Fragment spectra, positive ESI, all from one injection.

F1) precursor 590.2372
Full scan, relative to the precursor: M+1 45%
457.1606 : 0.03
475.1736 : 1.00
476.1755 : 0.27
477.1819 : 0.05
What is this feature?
Tentative formulas, best first: C26H41NO12P+ 0.19. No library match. Eluted at 6.4 min. Energy setting: 20.

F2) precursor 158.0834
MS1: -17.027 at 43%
72.0806 : 1.00 C4H10N+ loss of C3H2O3
98.0598 : 0.77 C5H8NO+ loss of C2H4O2
What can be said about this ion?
Ion C7H12NO3+, likely [M+H]+ of C7H11NO3; structure open. Estimated probability 0.75. Eluted at 6.6 min. Energy setting: 20.

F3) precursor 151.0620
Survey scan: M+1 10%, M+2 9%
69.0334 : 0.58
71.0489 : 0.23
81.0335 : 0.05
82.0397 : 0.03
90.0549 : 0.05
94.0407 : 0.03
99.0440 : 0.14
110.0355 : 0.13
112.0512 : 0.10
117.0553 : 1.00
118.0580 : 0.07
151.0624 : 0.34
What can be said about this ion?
Best ion formula, uncertain: C6H7N4O+. This spectrum alone may not be enough to confirm it. Eluted at 6.3 min. Energy setting: 20.

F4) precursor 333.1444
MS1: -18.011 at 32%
255.1111 : 0.52
273.1239 : 0.76 C15H17N2O3+ loss of C2H4O2
283.1087 : 0.31 C16H15N2O3+ loss of CH6O2
315.1347 : 0.75 C17H19N2O4+ loss of H2O
333.1438 : 1.00 C17H21N2O5+ precursor
Annotation?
Best ion formula, uncertain: C17H21N2O5+. Estimated probability 0.84. Eluted at 6.7 min. Energy setting: 20.
Ranked candidates for C17H20N2O5 [M+H]+: COC(=O)C1C(c2ccc(OC)cc2)c2c([nH][nH]c2=O)CC1(C)O 9%; COC(=O)C1C(c2cccc(OC)c2)c2c([nH][nH]c2=O)CC1(C)O 4%; none of these 87%

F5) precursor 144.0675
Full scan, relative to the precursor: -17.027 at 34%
70.0647 : 0.88 C4H8N+ loss of C2H2O3
98.0606 : 1.00 C5H8NO+ loss of CH2O2
What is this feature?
Ion C6H10NO3+, likely [M+H]+ of C6H9NO3; structure open. Estimated probability 0.89. Eluted at 6.5 min. Energy setting: 20.
Ranked candidates: 2-Amino-3-methylpentanedioic acid, CC(CC(=O)O)C(N)C(=O)O as [M+H-H2O]+ 5%; 5-hydroxy-1,2,3,6-tetrahydropyridine-6-carboxylic acid, O=C(O)C1NCCC=C1O as [M+H]+ 4%; O=C1CCCC(C(=O)O)N1 as [M+H]+ 3%; 5-methyl-4-oxopyrrolidine-2-carboxylic acid, CC1NC(C(=O)O)CC1=O as [M+H]+ 3%; none of these 85%

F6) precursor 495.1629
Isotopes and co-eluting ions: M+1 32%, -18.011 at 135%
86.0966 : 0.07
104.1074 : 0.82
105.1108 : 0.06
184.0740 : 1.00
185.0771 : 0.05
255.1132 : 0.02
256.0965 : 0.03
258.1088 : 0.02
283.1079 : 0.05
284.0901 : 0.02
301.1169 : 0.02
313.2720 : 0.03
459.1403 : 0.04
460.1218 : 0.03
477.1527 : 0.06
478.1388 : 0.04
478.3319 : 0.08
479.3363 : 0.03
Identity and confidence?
Tentative formulas, best first: C22H27N2O11+ 0.56. If right, neutral C22H26N2O11, [M+H]+. Assuming C22H27N2O11+: fragments: 478.1388 C22H24NO11+, 477.1527 C22H25N2O10+, 283.1079 C16H15N2O3+, 104.1074 C5H14NO+, 86.0966 C5H12N+. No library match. Eluted at 6.9 min. Energy setting: 20.

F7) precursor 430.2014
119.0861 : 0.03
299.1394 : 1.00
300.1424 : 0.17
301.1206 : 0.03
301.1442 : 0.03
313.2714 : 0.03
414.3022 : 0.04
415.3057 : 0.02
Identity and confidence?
Tentative formulas, best first: C20H33NO7P+ 0.18; C19H32N3O6S+ 0.11. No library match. Eluted at 6.4 min. Energy setting: 20.

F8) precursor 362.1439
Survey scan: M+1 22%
123.0450 : 0.13 C7H7O2+
151.0399 : 0.15 C8H7O3+
151.0757 : 1.00 C9H11O2+
152.0796 : 0.12
181.0535 : 0.09
327.0711 : 0.14
What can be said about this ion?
Ion C15H24NO9+, likely [M+NH4]+ of C15H20O9; structure open. Estimated probability 0.82. Eluted at 7.0 min. Energy setting: 20.

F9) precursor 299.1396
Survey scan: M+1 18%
136.0624 : 0.28
211.1222 : 0.05 C14H15N2+ loss of C3H4O3
212.1301 : 0.06
225.1038 : 0.06 C14H13N2O+ loss of C3H6O2
227.1160 : 0.11
239.1169 : 0.06 C15H15N2O+ loss of C2H4O2
240.1264 : 0.06
241.0948 : 0.04
255.1130 : 0.38 C15H15N2O2+ loss of C2H4O
256.1159 : 0.06
257.1271 : 0.05 C15H17N2O2+ loss of C2H2O
271.1432 : 0.19 C16H19N2O2+ loss of CO
283.1059 : 0.07
284.1112 : 0.05
299.1381 : 1.00 C17H19N2O3+ precursor
Identity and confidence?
Ion C17H19N2O3+, likely [M+H]+ of C17H18N2O3; structure open. Estimated probability 0.82. Eluted at 6.8 min. Energy setting: 20.
Ranked candidates for C17H18N2O3 [M+H]+: COc1c2c(cc3c(C)cc(=O)n(C)c13)c(C)cc(=O)n2C 12%; CCc1cc(=O)n(C)c2c3c4c(cc12)C(C)=CC(O)N4CO3 4%; none of these 84%

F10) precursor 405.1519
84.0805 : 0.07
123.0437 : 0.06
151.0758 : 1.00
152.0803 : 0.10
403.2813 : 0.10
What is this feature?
Low-mass fragments fit 84.0805 C5H10N+. Tentative formulas, best first: C16H25N2O10+ 0.15. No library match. Eluted at 7.1 min. Energy setting: 20.

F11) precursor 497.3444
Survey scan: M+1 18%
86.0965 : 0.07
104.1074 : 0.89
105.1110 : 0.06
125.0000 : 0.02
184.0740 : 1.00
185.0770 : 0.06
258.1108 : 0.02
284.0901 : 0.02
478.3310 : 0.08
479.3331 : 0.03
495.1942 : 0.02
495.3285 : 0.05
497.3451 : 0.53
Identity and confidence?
The ion is C24H51NO7P+. What was isolated is the M+1 isotope of that ion. Estimated probability 0.95. Eluted at 6.8 min. Energy setting: 20.

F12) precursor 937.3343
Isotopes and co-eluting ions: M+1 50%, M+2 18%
457.1599 : 0.03
463.1738 : 0.02
475.1722 : 1.00
476.1760 : 0.28
477.1787 : 0.06
919.3207 : 0.05 C45H51N4O17+ loss of H2O
935.3196 : 0.18
937.3354 : 0.96 C45H53N4O18+ precursor
Identity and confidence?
[M+H]+ of C45H52N4O18; a weak lead is Bilirubin diglucuronide, C=CC1=C(C)C(=Cc2[nH]c(Cc3[nH]c(C=C4NC(=O)C(C)=C4C=C)c(C)c3CCC(=O)OC3OC(C(=O)O)C(O)C(O)C3O)c(CCC(=O)OC3OC(C(=O)O)C(O)C(O)C3O)c2C)NC1=O or something close to it. Estimated probability 0.52. Eluted at 6.4 min. Energy setting: 20.
Ranked candidates for C45H52N4O18 [M+H]+: Bilirubin diglucuronide, C=CC1=C(C)C(=Cc2[nH]c(Cc3[nH]c(C=C4NC(=O)C(C)=C4C=C)c(C)c3CCC(=O)OC3OC(C(=O)O)C(O)C(O)C3O)c(CCC(=O)OC3OC(C(=O)O)C(O)C(O)C3O)c2C)NC1=O 29%; C=CC1=C(C)C(OC(=O)C2OC(O)C(O)C(O)C2O)=NC1=Cc1[nH]c(Cc2[nH]c(C=C3N=C(OC(=O)C4OC(O)C(O)C(O)C4O)C(C=C)=C3C)c(C)c2CCC(=O)O)c(CCC(=O)O)c1C 4%; none of these 67%

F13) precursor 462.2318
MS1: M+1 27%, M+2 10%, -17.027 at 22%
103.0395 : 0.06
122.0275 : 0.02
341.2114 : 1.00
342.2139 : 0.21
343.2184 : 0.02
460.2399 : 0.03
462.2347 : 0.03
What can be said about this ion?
Low-mass fragments fit 103.0395 C4H7O3+. Tentative formulas, best first: C25H36NO5S+ 0.38. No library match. Eluted at 6.5 min. Energy setting: 20.

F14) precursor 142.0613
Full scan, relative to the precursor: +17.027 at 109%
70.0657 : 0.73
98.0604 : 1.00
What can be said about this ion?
Best ion formula, uncertain: C5H8N3O2+. This scan alone may not settle the call. Eluted at 6.6 min. Energy setting: 20.

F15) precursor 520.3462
86.0968 : 0.04 C5H12N+
104.1072 : 0.74 C5H14NO+
105.1104 : 0.04
184.0739 : 0.87 C5H15NO4P+
185.0775 : 0.05
258.1096 : 0.03
502.3310 : 0.05 C26H49NO6P+ loss of H2O
504.3467 : 0.04
518.3228 : 0.02
520.3413 : 1.00 C26H51NO7P+ precursor
Annotation?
Ion C26H51NO7P+, likely [M+H]+ of C26H50NO7P; structure open. Estimated probability 0.97. Eluted at 6.7 min. Energy setting: 20.

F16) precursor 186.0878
68.0494 : 0.52 C4H6N+
84.0437 : 1.00 C4H6NO+
114.0565 : 0.93 C5H8NO2+ loss of C2H4N2O
118.0649 : 0.70
142.0509 : 0.95 C6H8NO3+ loss of CH4N2
Which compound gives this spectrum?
Ion C7H12N3O3+, likely [M+H]+ of C7H11N3O3; structure open. Estimated probability 0.76. Eluted at 7.3 min. Energy setting: 20.

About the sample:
Sample origin: Homo sapiens
MS platform: Bruker Impact II QqTOF
Material: serum
Clinical group: decompensated NAFLD-related cirrhosis
Method: HILIC; SeQuant ZIC-pHILIC Column; Bruker Impact II QqTOF
Sample: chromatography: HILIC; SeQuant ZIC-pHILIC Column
Study: Cirrhosis-related metabolomics study
Accession: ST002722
